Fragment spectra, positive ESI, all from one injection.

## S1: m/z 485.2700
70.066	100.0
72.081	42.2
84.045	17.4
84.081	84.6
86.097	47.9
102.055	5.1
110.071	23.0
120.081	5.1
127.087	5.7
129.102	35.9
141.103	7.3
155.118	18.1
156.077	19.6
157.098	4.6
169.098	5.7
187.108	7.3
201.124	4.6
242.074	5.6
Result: Ion C21H37N6O7+, likely [M+H]+ of C21H36N6O7; structure open. A better scan would help confirm this. Estimated probability 0.71. Observed at 121 s.
Peaks: m/z 70.066 C4H8N+ | m/z 72.081 C4H10N+ | m/z 84.045 C4H6NO+ | m/z 84.081 C5H10N+ | m/z 86.097 C5H12N+ | m/z 102.055 C4H8NO2+ | m/z 110.071 C5H8N3+ | m/z 120.081 C8H10N+ | m/z 127.087 C6H11N2O+ | m/z 141.103 C7H13N2O+ | m/z 155.118 C8H15N2O+ | m/z 156.077 C6H10N3O2+ | m/z 157.098 C7H13N2O2+ | m/z 169.098 C8H13N2O2+ | m/z 187.108 C8H15N2O3+ | m/z 201.124 C9H17N2O3+

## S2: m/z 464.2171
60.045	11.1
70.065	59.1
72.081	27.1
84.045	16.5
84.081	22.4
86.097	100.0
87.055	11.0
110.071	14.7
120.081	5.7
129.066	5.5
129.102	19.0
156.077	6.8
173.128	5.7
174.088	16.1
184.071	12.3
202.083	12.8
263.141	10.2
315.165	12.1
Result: Ion C18H34N5O7S+, likely [M+H]+ of C18H33N5O7S; structure open. Estimated probability 0.82. Observed at 118 s.
Ranked candidates for C18H33N5O7S [M+H]+: CCC(C)C(NC(=O)C(CO)NC(=O)C(N)CC(N)=O)C(=O)NC(CCSC)C(=O)O (in silico) 0.10 | CSCCC(NC(=O)C(CC(C)C)NC(=O)C(CO)NC(=O)C(N)CC(N)=O)C(=O)O (in silico) 0.06 | something else 0.84
Peaks: m/z 60.045 C2H6NO+ | m/z 70.065 C4H8N+ | m/z 72.081 C4H10N+ | m/z 84.045 C4H6NO+ | m/z 84.081 C5H10N+ | m/z 86.097 C5H12N+ | m/z 87.055 C3H7N2O+ | m/z 110.071 C5H8N3+ | m/z 120.081 C8H10N+ | m/z 129.066 C5H9N2O2+ | m/z 156.077 C6H10N3O2+ | m/z 173.128 C8H17N2O2+ | m/z 174.088 C6H12N3O3+ | m/z 184.071 C7H10N3O3+ | m/z 202.083 C7H12N3O4+ | m/z 315.165 C13H23N4O5+

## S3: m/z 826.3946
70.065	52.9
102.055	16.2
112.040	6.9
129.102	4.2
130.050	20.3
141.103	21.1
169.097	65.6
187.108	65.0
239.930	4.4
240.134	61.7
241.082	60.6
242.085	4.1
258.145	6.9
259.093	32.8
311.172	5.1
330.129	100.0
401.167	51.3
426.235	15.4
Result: Tentative composition C35H56N9O14+. Estimated probability 0.84. Observed at 137 s.
Peaks: m/z 70.065 C4H8N+ | m/z 102.055 C4H8NO2+ | m/z 112.040 C5H6NO2+ | m/z 130.050 C5H8NO3+ | m/z 141.103 C7H13N2O+ | m/z 169.097 C8H13N2O2+ | m/z 187.108 C8H15N2O3+ | m/z 240.134 C11H18N3O3+ | m/z 241.082 C10H13N2O5+

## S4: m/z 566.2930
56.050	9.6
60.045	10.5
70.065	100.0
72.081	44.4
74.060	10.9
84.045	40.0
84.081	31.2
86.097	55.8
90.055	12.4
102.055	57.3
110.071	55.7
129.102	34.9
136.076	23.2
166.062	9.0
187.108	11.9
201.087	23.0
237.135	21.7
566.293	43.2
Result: Ion C25H40N7O8+, likely [M+H]+ of C25H39N7O8; structure open. A better scan would help confirm this. Estimated probability 0.76. Observed at 123 s.
Peaks: m/z 56.050 C3H6N+ | m/z 60.045 C2H6NO+ | m/z 70.065 C4H8N+ | m/z 72.081 C4H10N+ | m/z 74.060 C3H8NO+ | m/z 84.045 C4H6NO+ | m/z 84.081 C5H10N+ | m/z 86.097 C5H12N+ | m/z 90.055 C3H8NO2+ | m/z 102.055 C4H8NO2+ | m/z 110.071 C5H8N3+ | m/z 136.076 C8H10NO+ | m/z 166.062 C7H8N3O2+ | m/z 187.108 C8H15N2O3+ | m/z 201.087 C8H13N2O4+ | m/z 237.135 C11H17N4O2+ | m/z 566.293 precursor

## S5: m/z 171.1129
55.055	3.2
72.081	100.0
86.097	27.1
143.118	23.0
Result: The ion is C8H15N2O2+. A better scan would help confirm this. Estimated probability 0.98. Observed at 124 s.
Peaks: m/z 72.081 C4H10N+ (loss of C4H5NO2) | m/z 86.097 C5H12N+ (loss of C3H3NO2) | m/z 143.118 C7H15N2O+ (loss of CO)

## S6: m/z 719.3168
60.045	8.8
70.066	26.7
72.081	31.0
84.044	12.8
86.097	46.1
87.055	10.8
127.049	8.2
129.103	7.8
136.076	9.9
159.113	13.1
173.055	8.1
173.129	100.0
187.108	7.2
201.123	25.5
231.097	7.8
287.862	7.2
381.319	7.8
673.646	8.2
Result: Tentative composition C28H47N8O14+. Estimated probability 0.69. Observed at 128 s.
Peaks: m/z 60.045 C2H6NO+ | m/z 70.066 C4H8N+ | m/z 72.081 C4H10N+ | m/z 84.044 C4H6NO+ | m/z 86.097 C5H12N+ | m/z 87.055 C3H7N2O+ | m/z 127.049 C5H7N2O2+ | m/z 136.076 C8H10NO+ | m/z 159.113 C7H15N2O2+ | m/z 173.055 C6H9N2O4+ | m/z 173.129 C8H17N2O2+ | m/z 187.108 C8H15N2O3+ | m/z 201.123 C9H17N2O3+ | m/z 231.097 C9H15N2O5+ | m/z 381.319 C16H41N6O4+

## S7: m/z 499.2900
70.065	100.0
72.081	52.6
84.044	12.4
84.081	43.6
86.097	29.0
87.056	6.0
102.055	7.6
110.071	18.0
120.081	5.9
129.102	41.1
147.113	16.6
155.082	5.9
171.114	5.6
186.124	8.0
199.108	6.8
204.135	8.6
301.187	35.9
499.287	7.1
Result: Small ions: 155.082 C7H11N2O2+, 147.113 C6H15N2O2+, 120.081 C8H10N+, 110.071 C5H8N3+, 102.055 C4H8NO2+, 87.056 C3H7N2O+, 86.097 C5H12N+, 84.081 C5H10N+, 84.044 C4H6NO+, 72.081 C4H10N+, 70.065 C4H8N+. Possible markers: 110.071 (histidine immonium), 86.097 (leucine or isoleucine immonium), 84.081 (lysine or pipecolate immonium). Observed at 120 s.

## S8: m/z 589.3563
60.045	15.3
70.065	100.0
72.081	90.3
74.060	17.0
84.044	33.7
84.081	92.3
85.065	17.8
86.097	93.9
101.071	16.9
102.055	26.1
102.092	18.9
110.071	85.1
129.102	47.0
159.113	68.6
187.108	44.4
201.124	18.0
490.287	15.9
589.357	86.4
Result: Small ions: 159.113 C7H15N2O2+, 110.071 C5H8N3+, 102.092 C5H12NO+, 102.055 C4H8NO2+, 101.071 C4H9N2O+, 86.097 C5H12N+, 85.065 C5H9O+, 84.081 C5H10N+, 84.044 C4H6NO+, 74.060 C3H8NO+, 72.081 C4H10N+, 70.065 C4H8N+, 60.045 C2H6NO+. Possible markers: 110.071 (histidine immonium), 86.097 (leucine or isoleucine immonium), 84.081 (lysine or pipecolate immonium). Formula candidates: C26H49N6O9+ 0.09. Observed at 136 s.

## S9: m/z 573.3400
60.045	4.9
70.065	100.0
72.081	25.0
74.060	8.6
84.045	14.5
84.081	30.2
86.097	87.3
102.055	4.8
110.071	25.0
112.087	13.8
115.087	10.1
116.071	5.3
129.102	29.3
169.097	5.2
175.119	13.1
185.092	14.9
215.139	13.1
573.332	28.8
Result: Small ions: 116.071 C5H10NO2+, 115.087 C5H11N2O+, 112.087 C5H10N3+, 110.071 C5H8N3+, 86.097 C5H12N+, 84.081 C5H10N+, 84.045 C4H6NO+, 74.060 C3H8NO+, 72.081 C4H10N+, 70.065 C4H8N+. Possible markers: 110.071 (histidine immonium), 86.097 (leucine or isoleucine immonium), 84.081 (lysine or pipecolate immonium). Observed at 128 s.

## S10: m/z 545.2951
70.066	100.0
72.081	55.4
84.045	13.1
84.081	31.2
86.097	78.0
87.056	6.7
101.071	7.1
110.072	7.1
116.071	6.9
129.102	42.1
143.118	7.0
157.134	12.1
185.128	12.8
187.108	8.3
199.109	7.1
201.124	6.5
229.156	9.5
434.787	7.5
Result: Tentative composition C23H41N6O9+. A better scan would help confirm this. Estimated probability 0.61. Observed at 119 s.
Peaks: m/z 70.066 C4H8N+ | m/z 72.081 C4H10N+ | m/z 84.045 C4H6NO+ | m/z 84.081 C5H10N+ | m/z 86.097 C5H12N+ | m/z 87.056 C3H7N2O+ | m/z 101.071 C4H9N2O+ | m/z 110.072 C5H8N3+ | m/z 116.071 C5H10NO2+ | m/z 143.118 C7H15N2O+ | m/z 157.134 C8H17N2O+ | m/z 185.128 C9H17N2O2+ | m/z 187.108 C8H15N2O3+ | m/z 199.109 C9H15N2O3+ | m/z 201.124 C9H17N2O3+ | m/z 229.156 C11H21N2O3+

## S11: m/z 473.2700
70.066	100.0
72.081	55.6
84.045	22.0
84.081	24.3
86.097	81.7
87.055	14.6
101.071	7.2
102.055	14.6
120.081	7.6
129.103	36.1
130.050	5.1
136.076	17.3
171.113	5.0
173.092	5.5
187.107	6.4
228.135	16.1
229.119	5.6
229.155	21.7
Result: Ion C20H37N6O7+, likely [M+H]+ of C20H36N6O7; structure open. A better scan would help confirm this. Estimated probability 0.88. Observed at 117 s.
Peaks: m/z 70.066 C4H8N+ | m/z 72.081 C4H10N+ | m/z 84.045 C4H6NO+ | m/z 84.081 C5H10N+ | m/z 86.097 C5H12N+ | m/z 87.055 C3H7N2O+ | m/z 101.071 C4H9N2O+ | m/z 102.055 C4H8NO2+ | m/z 120.081 C8H10N+ | m/z 130.050 C5H8NO3+ | m/z 136.076 C8H10NO+ | m/z 171.113 C8H15N2O2+ | m/z 173.092 C7H13N2O3+ | m/z 228.135 C10H18N3O3+ | m/z 229.155 C11H21N2O3+

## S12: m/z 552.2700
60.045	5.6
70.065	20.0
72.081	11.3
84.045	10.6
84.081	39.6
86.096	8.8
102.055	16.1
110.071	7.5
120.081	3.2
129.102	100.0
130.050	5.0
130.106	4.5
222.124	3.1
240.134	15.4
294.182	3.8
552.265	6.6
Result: Small ions: 130.050 C5H8NO3+, 110.071 C5H8N3+, 102.055 C4H8NO2+, 86.096 C5H12N+, 84.081 C5H10N+, 84.045 C4H6NO+, 72.081 C4H10N+, 70.065 C4H8N+, 60.045 C2H6NO+. Possible markers: 84.081 (lysine or pipecolate immonium), 70.065 (proline immonium). Formula candidates: C30H38N3O7+ 0.23. Observed at 127 s.

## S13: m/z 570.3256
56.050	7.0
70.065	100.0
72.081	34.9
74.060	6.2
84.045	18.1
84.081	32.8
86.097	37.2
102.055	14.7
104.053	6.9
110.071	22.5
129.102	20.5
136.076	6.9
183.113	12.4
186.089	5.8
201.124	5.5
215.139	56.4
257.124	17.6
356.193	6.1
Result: Tentative composition C25H44N7O8+. Estimated probability 0.66. Observed at 130 s.
Peaks: m/z 56.050 C3H6N+ | m/z 70.065 C4H8N+ | m/z 72.081 C4H10N+ | m/z 74.060 C3H8NO+ | m/z 84.045 C4H6NO+ | m/z 84.081 C5H10N+ | m/z 86.097 C5H12N+ | m/z 102.055 C4H8NO2+ | m/z 110.071 C5H8N3+ | m/z 136.076 C8H10NO+ | m/z 183.113 C9H15N2O2+ | m/z 201.124 C9H17N2O3+ | m/z 215.139 C10H19N2O3+ | m/z 356.193 C15H26N5O5+

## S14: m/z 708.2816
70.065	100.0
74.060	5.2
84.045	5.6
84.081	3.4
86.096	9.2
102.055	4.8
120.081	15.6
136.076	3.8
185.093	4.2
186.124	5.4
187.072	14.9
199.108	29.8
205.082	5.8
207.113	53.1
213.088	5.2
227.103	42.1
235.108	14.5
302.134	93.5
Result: Small ions: 120.081 C8H10N+, 86.096 C5H12N+, 84.045 C4H6NO+, 74.060 C3H8NO+, 70.065 C4H8N+. Possible markers: 120.081 (phenylalanine immonium), 70.065 (proline immonium). Formula candidates: C29H46N3O17+ 0.24. Observed at 133 s.

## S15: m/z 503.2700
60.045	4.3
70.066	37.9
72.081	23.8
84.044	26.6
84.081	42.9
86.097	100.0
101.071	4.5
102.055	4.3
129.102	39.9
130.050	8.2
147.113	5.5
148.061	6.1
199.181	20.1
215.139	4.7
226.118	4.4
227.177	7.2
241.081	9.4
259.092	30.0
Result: Tentative composition C22H39N4O9+. Estimated probability 0.62. Observed at 115 s.
Ranked candidates for C22H38N4O9 [M+H]+: CC(C)CC(N)C(=O)NC(CC(C)C)C(=O)NC(CCC(=O)O)C(=O)NC(CCC(=O)O)C(=O)O (in silico) 0.14 | something else 0.86
Peaks: m/z 60.045 C2H6NO+ | m/z 70.066 C4H8N+ | m/z 72.081 C4H10N+ | m/z 84.044 C4H6NO+ | m/z 84.081 C5H10N+ | m/z 86.097 C5H12N+ | m/z 101.071 C4H9N2O+ | m/z 102.055 C4H8NO2+ | m/z 130.050 C5H8NO3+ | m/z 147.113 C6H15N2O2+ | m/z 148.061 C5H10NO4+ | m/z 199.181 C11H23N2O+ | m/z 215.139 C10H19N2O3+ | m/z 226.118 C10H16N3O3+ | m/z 241.081 C10H13N2O5+ | m/z 259.092 C10H15N2O6+

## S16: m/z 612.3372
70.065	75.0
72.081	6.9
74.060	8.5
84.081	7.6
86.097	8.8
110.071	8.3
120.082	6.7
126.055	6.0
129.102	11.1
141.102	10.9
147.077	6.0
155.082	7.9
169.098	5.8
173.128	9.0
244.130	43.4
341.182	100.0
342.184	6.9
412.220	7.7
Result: Tentative composition C27H46N7O9+. Estimated probability 0.85. Observed at 121 s.
Peaks: m/z 70.065 C4H8N+ | m/z 72.081 C4H10N+ | m/z 74.060 C3H8NO+ | m/z 84.081 C5H10N+ | m/z 86.097 C5H12N+ | m/z 110.071 C5H8N3+ | m/z 120.082 C8H10N+ | m/z 126.055 C6H8NO2+ | m/z 141.102 C7H13N2O+ | m/z 147.077 C5H11N2O3+ | m/z 155.082 C7H11N2O2+ | m/z 169.098 C8H13N2O2+ | m/z 173.128 C8H17N2O2+ | m/z 244.130 C10H18N3O4+ | m/z 412.220 C18H30N5O6+

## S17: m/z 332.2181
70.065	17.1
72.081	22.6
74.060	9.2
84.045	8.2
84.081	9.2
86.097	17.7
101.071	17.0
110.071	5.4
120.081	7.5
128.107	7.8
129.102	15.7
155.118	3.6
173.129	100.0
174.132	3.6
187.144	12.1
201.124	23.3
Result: Ion C15H30N3O5+, likely [M+H]+ of C15H29N3O5; structure open. Estimated probability 0.97. Observed at 119 s.
Ranked candidates for C15H29N3O5 [M+H]+: Thr-Val-Leu, CC(C)CC(NC(=O)C(NC(=O)C(N)C(C)O)C(C)C)C(=O)O 0.20 | Thr-Val-Ile, CCC(C)C(NC(=O)C(NC(=O)C(N)C(C)O)C(C)C)C(=O)O 0.14 | something else 0.66
Peaks: m/z 70.065 C4H8N+ | m/z 72.081 C4H10N+ | m/z 74.060 C3H8NO+ | m/z 84.045 C4H6NO+ | m/z 84.081 C5H10N+ | m/z 86.097 C5H12N+ | m/z 101.071 C4H9N2O+ | m/z 110.071 C5H8N3+ | m/z 120.081 C8H10N+ | m/z 128.107 C7H14NO+ | m/z 173.129 C8H17N2O2+ | m/z 187.144 C9H19N2O2+ | m/z 201.124 C9H17N2O3+

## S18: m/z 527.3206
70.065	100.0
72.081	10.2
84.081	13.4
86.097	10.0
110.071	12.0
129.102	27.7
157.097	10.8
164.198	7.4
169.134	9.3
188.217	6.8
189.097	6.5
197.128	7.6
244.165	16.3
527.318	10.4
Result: Small ions: 169.134 C9H17N2O+, 157.097 C7H13N2O2+, 110.071 C5H8N3+, 86.097 C5H12N+, 84.081 C5H10N+, 72.081 C4H10N+, 70.065 C4H8N+. Possible markers: 70.065 (proline immonium). Observed at 112 s.

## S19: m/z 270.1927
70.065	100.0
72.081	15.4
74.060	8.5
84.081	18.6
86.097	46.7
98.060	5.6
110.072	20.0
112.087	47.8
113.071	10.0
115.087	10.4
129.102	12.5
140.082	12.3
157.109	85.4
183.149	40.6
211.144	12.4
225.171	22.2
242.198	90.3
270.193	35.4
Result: Tentative composition C12H24N5O2+. Estimated probability 0.82. Observed at 125 s.
Peaks: m/z 70.065 C4H8N+ | m/z 72.081 C4H10N+ | m/z 74.060 C3H8NO+ | m/z 84.081 C5H10N+ | m/z 86.097 C5H12N+ | m/z 98.060 C5H8NO+ | m/z 110.072 C5H8N3+ | m/z 112.087 C5H10N3+ | m/z 113.071 C5H9N2O+ | m/z 115.087 C5H11N2O+ | m/z 140.082 C6H10N3O+ | m/z 157.109 C6H13N4O+ | m/z 183.149 C10H19N2O+ (loss of C2H5N3O) | m/z 211.144 C11H19N2O2+ (loss of CH5N3) | m/z 225.171 C11H21N4O+ (loss of CH3NO) | m/z 242.198 C11H24N5O+ (loss of CO) | m/z 270.193 precursor

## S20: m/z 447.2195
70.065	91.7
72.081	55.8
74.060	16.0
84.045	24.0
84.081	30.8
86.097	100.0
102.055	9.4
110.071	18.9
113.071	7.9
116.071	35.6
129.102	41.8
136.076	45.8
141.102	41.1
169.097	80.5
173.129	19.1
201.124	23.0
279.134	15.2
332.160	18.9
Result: Tentative composition C20H32N4NaO6+. Another ion of the same compound would help confirm this. Estimated probability 0.74. Observed at 119 s.
Peaks: m/z 70.065 C4H8N+ | m/z 72.081 C4H10N+ | m/z 74.060 C3H8NO+ | m/z 84.045 C4H6NO+ | m/z 84.081 C5H10N+ | m/z 86.097 C5H12N+ | m/z 102.055 C4H8NO2+ | m/z 110.071 C5H8N3+ | m/z 113.071 C5H9N2O+ | m/z 116.071 C5H10NO2+ | m/z 136.076 C8H10NO+ | m/z 141.102 C7H13N2O+ | m/z 169.097 C8H13N2O2+ | m/z 173.129 C8H17N2O2+ | m/z 201.124 C9H17N2O3+ | m/z 279.134 C14H19N2O4+ | m/z 332.160 C17H22N3O4+

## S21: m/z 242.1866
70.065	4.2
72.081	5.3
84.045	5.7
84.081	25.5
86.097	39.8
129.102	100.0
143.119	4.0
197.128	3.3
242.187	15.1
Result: [M+H-H2O]+ of C12H25N3O3; a weak lead is isoleucyl-lysine, CCC(C)C(N)C(=O)NC(CCCCN)C(=O)O or something close to it. Likely class: Carboxylic acids and derivatives. Estimated probability 0.50. Observed at 118 s.
Ranked candidates: isoleucyl-lysine, CCC(C)C(N)C(=O)NC(CCCCN)C(=O)O as [M+H-H2O]+ 0.09 | 3-(4-aminobutyl)-6-(2-methylpropyl)piperazine-2,5-dione, CC(C)CC1NC(=O)C(CCCCN)NC1=O as [M+H]+ 0.08 | something else 0.83
Peaks: m/z 70.065 C4H8N+ | m/z 72.081 C4H10N+ | m/z 84.045 C4H6NO+ | m/z 84.081 C5H10N+ | m/z 86.097 C5H12N+ | m/z 143.119 C7H15N2O+ (loss of C5H9NO) | m/z 242.187 precursor

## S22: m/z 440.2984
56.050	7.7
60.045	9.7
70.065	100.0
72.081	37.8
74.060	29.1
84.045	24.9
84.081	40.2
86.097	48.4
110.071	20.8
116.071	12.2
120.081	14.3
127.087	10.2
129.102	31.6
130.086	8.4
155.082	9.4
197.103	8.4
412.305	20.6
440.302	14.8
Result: Tentative composition C20H38N7O4+. Another ion of the same compound would help confirm this. Estimated probability 0.70. Observed at 131 s.
Peaks: m/z 56.050 C3H6N+ | m/z 60.045 C2H6NO+ | m/z 70.065 C4H8N+ | m/z 72.081 C4H10N+ | m/z 74.060 C3H8NO+ | m/z 84.045 C4H6NO+ | m/z 84.081 C5H10N+ | m/z 86.097 C5H12N+ | m/z 110.071 C5H8N3+ | m/z 116.071 C5H10NO2+ | m/z 120.081 C8H10N+ | m/z 127.087 C6H11N2O+ | m/z 130.086 C6H12NO2+ | m/z 155.082 C7H11N2O2+ | m/z 197.103 C8H13N4O2+ | m/z 440.302 precursor

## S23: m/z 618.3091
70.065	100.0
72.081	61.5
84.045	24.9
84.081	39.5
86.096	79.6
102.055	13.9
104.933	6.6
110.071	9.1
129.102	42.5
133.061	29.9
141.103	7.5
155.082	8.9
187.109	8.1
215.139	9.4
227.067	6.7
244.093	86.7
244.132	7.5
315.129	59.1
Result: Ion C25H44N7O11+, likely [M+H]+ of C25H43N7O11; structure open. Estimated probability 0.88. Observed at 127 s.
Peaks: m/z 70.065 C4H8N+ | m/z 72.081 C4H10N+ | m/z 84.045 C4H6NO+ | m/z 84.081 C5H10N+ | m/z 86.096 C5H12N+ | m/z 102.055 C4H8NO2+ | m/z 110.071 C5H8N3+ | m/z 133.061 C4H9N2O3+ | m/z 141.103 C7H13N2O+ | m/z 155.082 C7H11N2O2+ | m/z 187.109 C8H15N2O3+ | m/z 215.139 C10H19N2O3+ | m/z 244.093 C9H14N3O5+

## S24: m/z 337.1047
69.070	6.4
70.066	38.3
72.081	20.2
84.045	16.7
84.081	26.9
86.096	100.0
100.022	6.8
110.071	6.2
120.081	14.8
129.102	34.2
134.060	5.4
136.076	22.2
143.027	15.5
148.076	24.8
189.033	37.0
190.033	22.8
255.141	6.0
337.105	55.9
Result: Small ions: 136.076 C8H10NO+, 120.081 C8H10N+, 110.071 C5H8N3+, 86.096 C5H12N+, 84.081 C5H10N+, 84.045 C4H6NO+, 72.081 C4H10N+, 70.066 C4H8N+, 69.070 C5H9+. Possible markers: 136.076 (tyrosine immonium), 86.096 (leucine or isoleucine immonium), 84.081 (lysine or pipecolate immonium). Observed at 112 s.

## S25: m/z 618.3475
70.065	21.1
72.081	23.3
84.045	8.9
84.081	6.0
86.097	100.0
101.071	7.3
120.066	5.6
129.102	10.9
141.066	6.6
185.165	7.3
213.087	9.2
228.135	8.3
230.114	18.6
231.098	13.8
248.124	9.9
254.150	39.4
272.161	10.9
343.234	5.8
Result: Tentative composition C26H48N7O10+. Estimated probability 0.75. Observed at 135 s.
Ranked candidates for C26H47N7O10 [M+H]+: CC(C)CC(NC(=O)C(NC(=O)CN)C(C)O)C(=O)NC(C(=O)NC(CCC(N)=O)C(=O)NC(C(=O)O)C(C)O)C(C)C (in silico) 0.12 | something else 0.88
Peaks: m/z 70.065 C4H8N+ | m/z 72.081 C4H10N+ | m/z 84.045 C4H6NO+ | m/z 84.081 C5H10N+ | m/z 86.097 C5H12N+ | m/z 101.071 C4H9N2O+ | m/z 120.066 C4H10NO3+ | m/z 141.066 C6H9N2O2+ | m/z 185.165 C10H21N2O+ | m/z 213.087 C9H13N2O4+ | m/z 228.135 C10H18N3O3+ | m/z 230.114 C9H16N3O4+ | m/z 231.098 C9H15N2O5+ | m/z 248.124 C9H18N3O5+ | m/z 254.150 C12H20N3O3+ | m/z 272.161 C12H22N3O4+ | m/z 343.234 C16H31N4O4+

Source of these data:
Organism: Mus musculus
Instrument: Q Exactive
Extract: methanol-water (1:1)
Method: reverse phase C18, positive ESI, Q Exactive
Data set: ABX 3D Mouse Plates 1-16
Tags: 3DMouse
MassIVE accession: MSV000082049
